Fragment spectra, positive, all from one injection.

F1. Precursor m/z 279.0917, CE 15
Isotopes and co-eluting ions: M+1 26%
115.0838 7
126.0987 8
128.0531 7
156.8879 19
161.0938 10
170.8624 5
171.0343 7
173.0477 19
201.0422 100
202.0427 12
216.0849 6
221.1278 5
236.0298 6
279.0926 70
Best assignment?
[M+H]+ of C18H15OP, probably Triphenylphosphine oxide, O=P(c1ccccc1)(c1ccccc1)c1ccccc1. Some main peaks are unassigned, so the spectrum may be mixed. Retention time: 9.9 min.

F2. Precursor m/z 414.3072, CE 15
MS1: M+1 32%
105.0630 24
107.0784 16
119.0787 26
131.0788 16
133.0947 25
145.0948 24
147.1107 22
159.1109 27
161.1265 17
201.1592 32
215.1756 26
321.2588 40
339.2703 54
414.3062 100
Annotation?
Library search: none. Formula: undetermined. Retention time: 9.9 min.

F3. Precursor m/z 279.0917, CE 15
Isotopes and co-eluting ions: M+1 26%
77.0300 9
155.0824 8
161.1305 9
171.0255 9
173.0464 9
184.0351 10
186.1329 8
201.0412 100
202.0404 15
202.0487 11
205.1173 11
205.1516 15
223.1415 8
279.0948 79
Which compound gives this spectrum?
Composition C18H16OP+; not identified further. Some main peaks are unassigned, so the spectrum may be mixed. Retention time: 9.9 min.

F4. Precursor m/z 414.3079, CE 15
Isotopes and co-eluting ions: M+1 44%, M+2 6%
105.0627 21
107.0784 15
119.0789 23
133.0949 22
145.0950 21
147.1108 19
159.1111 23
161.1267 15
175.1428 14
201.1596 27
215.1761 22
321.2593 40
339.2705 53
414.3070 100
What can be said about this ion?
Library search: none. Formula: undetermined. Retention time: 9.9 min.

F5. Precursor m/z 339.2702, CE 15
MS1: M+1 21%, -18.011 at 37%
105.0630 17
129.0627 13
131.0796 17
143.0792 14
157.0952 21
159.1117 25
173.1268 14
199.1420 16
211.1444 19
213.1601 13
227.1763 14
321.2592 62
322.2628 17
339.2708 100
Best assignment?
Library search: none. Formula: undetermined. Losses from the precursor: H2O to 321.2592. Retention time: 10.0 min.

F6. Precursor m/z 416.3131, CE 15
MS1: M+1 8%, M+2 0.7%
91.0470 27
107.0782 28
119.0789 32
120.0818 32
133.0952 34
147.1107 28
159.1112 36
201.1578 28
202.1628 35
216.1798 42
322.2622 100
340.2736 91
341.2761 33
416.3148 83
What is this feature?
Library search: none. Formula: undetermined. Retention time: 10.0 min.

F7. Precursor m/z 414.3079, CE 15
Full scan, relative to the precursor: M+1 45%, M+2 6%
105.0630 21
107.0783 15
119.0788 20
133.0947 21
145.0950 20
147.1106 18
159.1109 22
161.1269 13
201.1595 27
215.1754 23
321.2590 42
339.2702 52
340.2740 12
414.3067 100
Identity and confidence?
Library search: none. Formula: undetermined. Retention time: 10.0 min.

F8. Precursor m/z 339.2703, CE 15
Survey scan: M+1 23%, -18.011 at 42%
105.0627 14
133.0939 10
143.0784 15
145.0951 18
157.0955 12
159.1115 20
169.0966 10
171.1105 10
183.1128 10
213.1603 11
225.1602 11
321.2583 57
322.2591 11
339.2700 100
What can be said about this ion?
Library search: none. Formula: undetermined. Losses from the precursor: H2O to 321.2583. Retention time: 10.0 min.

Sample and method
MS platform: Waters SYNAPT G2-S
